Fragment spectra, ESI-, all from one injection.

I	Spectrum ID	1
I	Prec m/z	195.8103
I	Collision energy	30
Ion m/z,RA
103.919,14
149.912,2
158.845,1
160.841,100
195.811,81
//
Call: Likely inorganic or metal-containing ion. Estimated probability 0.80. It comes off at 3.7 min.

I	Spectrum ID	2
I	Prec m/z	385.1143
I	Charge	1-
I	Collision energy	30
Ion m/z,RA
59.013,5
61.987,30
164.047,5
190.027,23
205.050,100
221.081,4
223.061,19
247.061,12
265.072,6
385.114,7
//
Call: Composition C17H21O10-; not identified further. It comes off at 3.7 min.

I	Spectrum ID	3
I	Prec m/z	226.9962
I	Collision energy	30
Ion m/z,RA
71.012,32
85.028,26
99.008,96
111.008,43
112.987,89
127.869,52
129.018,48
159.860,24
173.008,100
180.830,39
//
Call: Tentative composition C6H8ClO7-. Estimated probability 0.79. It comes off at 3.7 min.
Peak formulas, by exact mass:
  71.012 C3H3O2-
  85.028 C4H5O2-
  99.008 C4H3O3-
  111.008 C5H3O3-
  112.987 C4HO4-
  129.018 C5H5O4- (CH3ClO3 lost)
  173.008 C6H5O6- (H3ClO lost)
Possible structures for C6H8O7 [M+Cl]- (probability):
  0.13 O=C1OC(C(O)CO)C2(O)OC12O
  0.12 5-[(1S)-1,2-dihydroxyethyl]-3,3-dihydroxyoxolane-2,4-dione, O=C1OC(C(O)CO)C(=O)C1(O)O
  0.75 not listed

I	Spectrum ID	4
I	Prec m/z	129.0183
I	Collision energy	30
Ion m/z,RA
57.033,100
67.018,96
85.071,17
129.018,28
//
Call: Composition C5H5O4-; not identified further. A better scan would help confirm this. Estimated probability 0.98. It comes off at 3.7 min.
Peak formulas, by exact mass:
  57.033 C3H5O- (C2O3 lost)
  67.018 C4H3O- (CH2O3 lost)
  129.018 C5H5O4- (precursor)

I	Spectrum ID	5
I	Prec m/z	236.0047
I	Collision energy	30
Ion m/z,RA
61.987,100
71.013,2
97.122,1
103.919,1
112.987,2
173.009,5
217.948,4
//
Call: Fragments with one fitting formula: 173.009 C6H5O6-. Ranked ion formulas (unconfirmed): C6H6NO9- (score 0.64, explains 78%); C7H10NO4S2- (score 0.35, explains 78%). It comes off at 3.7 min.

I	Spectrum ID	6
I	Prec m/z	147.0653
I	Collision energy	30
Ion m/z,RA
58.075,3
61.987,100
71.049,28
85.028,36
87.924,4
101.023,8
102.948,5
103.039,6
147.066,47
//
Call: Composition C6H11O4-; not identified further. It comes off at 3.7 min.

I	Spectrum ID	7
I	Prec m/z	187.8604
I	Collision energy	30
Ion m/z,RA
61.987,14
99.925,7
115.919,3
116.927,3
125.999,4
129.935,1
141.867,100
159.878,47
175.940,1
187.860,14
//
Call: Likely inorganic or metal-containing ion. Estimated probability 0.80. It comes off at 3.7 min.

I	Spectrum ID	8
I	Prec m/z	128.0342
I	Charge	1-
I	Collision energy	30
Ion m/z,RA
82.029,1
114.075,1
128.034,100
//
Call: Composition C5H6NO3-; not identified further. A better scan would help confirm this. Estimated probability 0.98. It comes off at 3.7 min.
Peak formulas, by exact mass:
  82.029 C4H4NO- (CH2O2 lost)
  128.034 C5H6NO3- (precursor)

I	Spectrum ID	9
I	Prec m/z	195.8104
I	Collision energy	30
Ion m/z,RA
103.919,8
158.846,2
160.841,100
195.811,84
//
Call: Likely inorganic or metal-containing ion. Estimated probability 0.80. It comes off at 3.7 min.

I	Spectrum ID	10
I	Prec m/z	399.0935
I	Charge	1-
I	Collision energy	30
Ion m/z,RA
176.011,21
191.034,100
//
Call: [M+HCOO]- of C16H18O9; a weak lead is Scopolin, COc1cc2ccc(=O)oc2cc1OC1OC(CO)C(O)C(O)C1O or something close to it. Estimated probability 0.57. It comes off at 3.8 min.
Peak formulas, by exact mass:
  191.034 C10H7O4-
Possible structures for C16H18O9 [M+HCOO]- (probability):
  0.57 Scopolin, COc1cc2ccc(=O)oc2cc1OC1OC(CO)C(O)C(O)C1O
  0.13 Magnolioside, COc1cc2oc(=O)ccc2cc1OC1OC(CO)C(O)C(O)C1O
  0.30 not listed

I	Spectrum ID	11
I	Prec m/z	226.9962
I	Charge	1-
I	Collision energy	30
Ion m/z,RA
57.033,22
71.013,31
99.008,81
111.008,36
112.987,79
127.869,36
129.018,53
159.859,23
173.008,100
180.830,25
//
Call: C6H8ClO7-; most likely C6H9ClO7 as [M-H]-. No structure assigned. Estimated probability 0.78. It comes off at 3.8 min.
Peak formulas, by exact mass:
  57.033 C3H5O-
  71.013 C3H3O2-
  99.008 C4H3O3-
  111.008 C5H3O3-
  112.987 C4HO4-
  129.018 C5H5O4- (CH3ClO3 lost)
  173.008 C6H5O6- (H3ClO lost)
Possible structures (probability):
  0.08 O=C1OC(C(O)CO)C2(O)OC12O as [M+Cl]-
  0.07 5-[(1S)-1,2-dihydroxyethyl]-4-hydroperoxyoxolane-2,3-dione, O=C1OC(C(O)CO)C(OO)C1=O as [M+Cl]-
  0.06 5-[(1S)-1,2-dihydroxyethyl]-3,3-dihydroxyoxolane-2,4-dione, O=C1OC(C(O)CO)C(=O)C1(O)O as [M+Cl]-
  0.04 O=C(O)C(O)C(O)C(Cl)C(O)C(=O)O as [M-H]- (in silico)
  0.75 not listed

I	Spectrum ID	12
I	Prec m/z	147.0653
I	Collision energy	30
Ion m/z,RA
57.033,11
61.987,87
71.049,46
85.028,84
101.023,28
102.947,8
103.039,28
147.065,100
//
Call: Composition C6H11O4-; not identified further. Estimated probability 1.00. It comes off at 3.8 min.
Peak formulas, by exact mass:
  57.033 C3H5O- (C3H6O3 lost)
  71.049 C4H7O- (C2H4O3 lost)
  85.028 C4H5O2- (C2H6O2 lost)
  101.023 C4H5O3- (C2H6O lost)
  103.039 C4H7O3- (C2H4O lost)
  147.065 C6H11O4- (precursor)

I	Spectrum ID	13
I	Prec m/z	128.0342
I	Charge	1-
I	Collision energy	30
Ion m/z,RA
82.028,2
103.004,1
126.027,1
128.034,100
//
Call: Composition C5H6NO3-; not identified further. A better scan would help confirm this. It comes off at 3.8 min.

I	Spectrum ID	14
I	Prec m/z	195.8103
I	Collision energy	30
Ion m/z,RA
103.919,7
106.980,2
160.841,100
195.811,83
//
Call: Likely inorganic or metal-containing ion. A better scan would help confirm this. Estimated probability 0.78. It comes off at 3.8 min.

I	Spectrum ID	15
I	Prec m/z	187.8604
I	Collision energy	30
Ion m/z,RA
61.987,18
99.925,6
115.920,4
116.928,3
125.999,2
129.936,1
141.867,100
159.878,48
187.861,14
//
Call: Likely inorganic or metal-containing ion. Estimated probability 0.80. It comes off at 3.8 min.

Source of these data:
Sample origin: Arabidopsis thaliana
Instrument: Thermo Q Exactive HF hybrid Orbitrap
Sample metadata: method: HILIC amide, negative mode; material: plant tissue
Data set: Arabidopsis Nit1 knockout metabolomics
Accession: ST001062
